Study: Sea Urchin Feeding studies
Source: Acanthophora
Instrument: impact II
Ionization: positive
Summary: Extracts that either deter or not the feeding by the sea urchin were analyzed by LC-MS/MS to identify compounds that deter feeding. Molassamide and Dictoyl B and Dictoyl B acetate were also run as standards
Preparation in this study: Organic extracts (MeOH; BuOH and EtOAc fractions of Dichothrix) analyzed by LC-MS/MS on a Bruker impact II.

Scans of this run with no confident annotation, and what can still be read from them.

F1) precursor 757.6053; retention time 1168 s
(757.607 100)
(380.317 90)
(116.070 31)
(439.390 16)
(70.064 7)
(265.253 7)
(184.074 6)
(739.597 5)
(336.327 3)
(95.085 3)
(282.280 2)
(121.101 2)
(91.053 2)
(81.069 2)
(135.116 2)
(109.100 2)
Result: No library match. No formula scored well. Fragments with one fitting formula: 116.070 C5H10NO2+, 70.064 C4H8N+.

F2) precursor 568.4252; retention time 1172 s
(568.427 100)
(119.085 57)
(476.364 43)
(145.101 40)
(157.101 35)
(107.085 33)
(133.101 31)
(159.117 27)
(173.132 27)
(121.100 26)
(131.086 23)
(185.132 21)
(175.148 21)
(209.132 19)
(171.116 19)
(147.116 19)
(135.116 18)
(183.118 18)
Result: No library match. Tentative formulas, best first: C38H54N3O+ (score 0.12, explains 96%). Fragments with one fitting formula: 173.132 C13H17+, 159.117 C12H15+, 157.101 C12H13+, 145.101 C11H13+, 133.101 C10H13+, 121.100 C9H13+, 119.085 C9H11+, 107.085 C8H11+.

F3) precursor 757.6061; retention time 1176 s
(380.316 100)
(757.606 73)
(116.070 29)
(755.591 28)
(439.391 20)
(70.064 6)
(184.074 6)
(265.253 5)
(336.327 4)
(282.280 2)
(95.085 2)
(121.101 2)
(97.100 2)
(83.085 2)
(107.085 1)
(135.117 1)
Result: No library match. No formula scored well. Fragments with one fitting formula: 116.070 C5H10NO2+, 70.064 C4H8N+.

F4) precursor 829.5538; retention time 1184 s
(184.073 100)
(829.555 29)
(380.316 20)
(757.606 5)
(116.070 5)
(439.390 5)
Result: Likely the lipid PC 40:9 (C48H78NO8P, [M+H]+). What was isolated is the M+1 isotope of that ion. Confidence 0.72.

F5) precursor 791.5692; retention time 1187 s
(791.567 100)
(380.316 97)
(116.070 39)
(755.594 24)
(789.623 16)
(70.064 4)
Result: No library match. No formula scored well. Mass differences fit HCl to 755.594. Fragments with one fitting formula: 116.070 C5H10NO2+.

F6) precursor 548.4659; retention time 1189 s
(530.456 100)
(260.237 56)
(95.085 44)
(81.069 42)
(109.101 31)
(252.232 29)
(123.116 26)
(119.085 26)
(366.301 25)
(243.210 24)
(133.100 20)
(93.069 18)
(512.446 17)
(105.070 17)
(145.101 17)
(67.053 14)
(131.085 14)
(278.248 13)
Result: Fragment formulas: 530.456 C34H60NO3+, 260.237 C18H30N+. Tentatively the lipid Cer 34:4;O3 (C34H61NO4, [M+H]+). Confidence 0.56.

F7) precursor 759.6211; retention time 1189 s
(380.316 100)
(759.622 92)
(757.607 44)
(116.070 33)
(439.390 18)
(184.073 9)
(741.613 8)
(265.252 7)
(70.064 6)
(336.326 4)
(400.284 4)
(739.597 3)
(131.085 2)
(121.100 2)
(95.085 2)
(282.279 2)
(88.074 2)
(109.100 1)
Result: Possibly a dimer of the ion at 380.316. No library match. Tentative formulas, best first: C46H83N2O6+ (score 0.53, explains 93%). The first would be C46H82N2O6 as [M+H]+. Fragments with one fitting formula: 116.070 C5H10NO2+.

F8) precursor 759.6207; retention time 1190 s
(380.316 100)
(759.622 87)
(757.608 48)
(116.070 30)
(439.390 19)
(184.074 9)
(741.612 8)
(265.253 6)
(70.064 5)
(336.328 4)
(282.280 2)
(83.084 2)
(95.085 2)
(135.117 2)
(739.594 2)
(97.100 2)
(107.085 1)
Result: Possibly a dimer of the ion at 380.316. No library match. Tentative formulas, best first: C46H83N2O6+ (score 0.57, explains 82%). The first would be C46H82N2O6 as [M+H]+. Assuming C46H83N2O6+: main product ions: 380.316 C23H42NO3+, 116.070 C5H10NO2+.
